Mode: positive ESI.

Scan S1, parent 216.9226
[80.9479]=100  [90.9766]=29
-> Reads as salt cluster ion (C2H2O4ClNa4+). (p = 0.97). It comes off at 11.8 min.

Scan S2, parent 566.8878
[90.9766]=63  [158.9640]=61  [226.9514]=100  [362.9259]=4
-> Reads as inorganic or metal-containing ion. (p = 0.80). It comes off at 11.8 min.

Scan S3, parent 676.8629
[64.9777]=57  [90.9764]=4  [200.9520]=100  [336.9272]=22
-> Reads as inorganic or metal-containing ion. (p = 0.80). It comes off at 11.9 min.

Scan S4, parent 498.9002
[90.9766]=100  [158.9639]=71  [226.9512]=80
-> Reads as salt cluster ion (C7H3O10F6Na6+). (p = 0.96). It comes off at 11.9 min.

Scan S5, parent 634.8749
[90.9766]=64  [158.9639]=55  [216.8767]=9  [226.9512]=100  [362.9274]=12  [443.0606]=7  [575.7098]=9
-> Reads as inorganic or metal-containing ion. (p = 0.80). It comes off at 11.9 min.

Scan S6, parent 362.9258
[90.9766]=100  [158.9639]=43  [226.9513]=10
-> Reads as salt cluster ion (C5H5O10Na6+). (p = 0.94). It comes off at 11.9 min.

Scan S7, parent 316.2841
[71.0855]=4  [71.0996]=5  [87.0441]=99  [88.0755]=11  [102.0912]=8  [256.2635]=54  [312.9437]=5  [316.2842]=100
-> Tentatively 2-[dodecyl(2-hydroxyethyl)amino]ethyl acetate, CCCCCCCCCCCCN(CCO)CCOC(C)=O or a related isomer (C18H37NO3, [M+H]+). (p = 0.51). It comes off at 11.9 min.
Annotated peaks: 71.0855: C5H11+ | 87.0441: C4H7O2+ | 88.0755: C4H10NO+ | 102.0912: C5H12NO+ | 256.2635: C16H34NO+ (C2H4O2 lost) | 316.2842: precursor
Chance of each structure for C18H37NO3 [M+H]+: 2-[dodecyl(2-hydroxyethyl)amino]ethyl acetate, CCCCCCCCCCCCN(CCO)CCOC(C)=O (0.36) | something else (0.64)

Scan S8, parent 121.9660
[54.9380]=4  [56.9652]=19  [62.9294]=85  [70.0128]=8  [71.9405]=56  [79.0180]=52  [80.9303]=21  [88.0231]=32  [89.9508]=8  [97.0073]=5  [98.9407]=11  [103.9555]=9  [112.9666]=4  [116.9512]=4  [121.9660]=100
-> Reads as inorganic or metal-containing ion. (p = 0.80). It comes off at 11.9 min.

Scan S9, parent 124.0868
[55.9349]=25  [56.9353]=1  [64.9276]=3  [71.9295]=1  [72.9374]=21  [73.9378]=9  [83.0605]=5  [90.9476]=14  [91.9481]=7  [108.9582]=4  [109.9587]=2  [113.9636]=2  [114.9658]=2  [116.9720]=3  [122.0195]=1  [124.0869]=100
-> Reads as inorganic or metal-containing ion. (p = 0.80). It comes off at 11.9 min.

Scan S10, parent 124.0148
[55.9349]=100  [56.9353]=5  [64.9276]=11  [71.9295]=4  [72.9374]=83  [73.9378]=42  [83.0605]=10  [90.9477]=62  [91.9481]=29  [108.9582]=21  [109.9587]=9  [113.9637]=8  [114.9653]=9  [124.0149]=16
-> Reads as inorganic or metal-containing ion. (p = 0.80). It comes off at 12.0 min.

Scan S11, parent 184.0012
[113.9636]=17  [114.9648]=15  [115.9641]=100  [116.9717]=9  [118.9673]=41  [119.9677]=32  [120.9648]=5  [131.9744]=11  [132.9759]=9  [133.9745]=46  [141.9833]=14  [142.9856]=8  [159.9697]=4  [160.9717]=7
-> Reads as inorganic or metal-containing ion. (p = 0.80). It comes off at 12.0 min.

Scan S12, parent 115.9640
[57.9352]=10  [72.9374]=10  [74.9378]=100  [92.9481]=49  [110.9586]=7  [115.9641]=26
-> Reads as inorganic or metal-containing ion. (p = 0.80). It comes off at 12.0 min.

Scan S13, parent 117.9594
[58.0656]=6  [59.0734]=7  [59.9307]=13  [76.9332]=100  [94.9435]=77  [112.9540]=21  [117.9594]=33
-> Reads as inorganic or metal-containing ion. (p = 0.80). It comes off at 12.0 min.

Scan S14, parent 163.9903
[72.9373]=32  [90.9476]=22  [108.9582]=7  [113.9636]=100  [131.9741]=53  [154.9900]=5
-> Reads as inorganic or metal-containing ion. (p = 0.80). It comes off at 12.0 min.

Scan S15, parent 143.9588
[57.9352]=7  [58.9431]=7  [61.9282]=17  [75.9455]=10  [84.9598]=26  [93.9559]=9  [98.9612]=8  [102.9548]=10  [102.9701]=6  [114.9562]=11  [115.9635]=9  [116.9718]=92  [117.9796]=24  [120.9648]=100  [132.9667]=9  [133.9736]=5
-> Reads as inorganic or metal-containing ion. (p = 0.80). It comes off at 12.0 min.

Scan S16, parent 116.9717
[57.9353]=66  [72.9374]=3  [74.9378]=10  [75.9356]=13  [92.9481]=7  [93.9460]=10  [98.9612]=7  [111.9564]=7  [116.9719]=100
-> Reads as inorganic or metal-containing ion. (p = 0.80). It comes off at 12.0 min.

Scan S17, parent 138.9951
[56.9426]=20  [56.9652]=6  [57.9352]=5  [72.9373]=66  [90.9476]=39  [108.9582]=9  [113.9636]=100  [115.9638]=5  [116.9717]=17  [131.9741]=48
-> Reads as inorganic or metal-containing ion. (p = 0.80). It comes off at 12.0 min.

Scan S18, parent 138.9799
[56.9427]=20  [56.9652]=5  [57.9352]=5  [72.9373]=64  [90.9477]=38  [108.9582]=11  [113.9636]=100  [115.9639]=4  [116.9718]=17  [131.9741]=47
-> Reads as inorganic or metal-containing ion. (p = 0.80). It comes off at 12.0 min.

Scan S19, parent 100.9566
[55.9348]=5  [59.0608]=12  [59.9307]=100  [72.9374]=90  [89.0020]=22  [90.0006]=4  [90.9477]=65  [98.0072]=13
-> Reads as inorganic or metal-containing ion. (p = 0.80). It comes off at 12.0 min.

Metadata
Source given for the study: environmental samples
Instrument: Q Exactive
Preparation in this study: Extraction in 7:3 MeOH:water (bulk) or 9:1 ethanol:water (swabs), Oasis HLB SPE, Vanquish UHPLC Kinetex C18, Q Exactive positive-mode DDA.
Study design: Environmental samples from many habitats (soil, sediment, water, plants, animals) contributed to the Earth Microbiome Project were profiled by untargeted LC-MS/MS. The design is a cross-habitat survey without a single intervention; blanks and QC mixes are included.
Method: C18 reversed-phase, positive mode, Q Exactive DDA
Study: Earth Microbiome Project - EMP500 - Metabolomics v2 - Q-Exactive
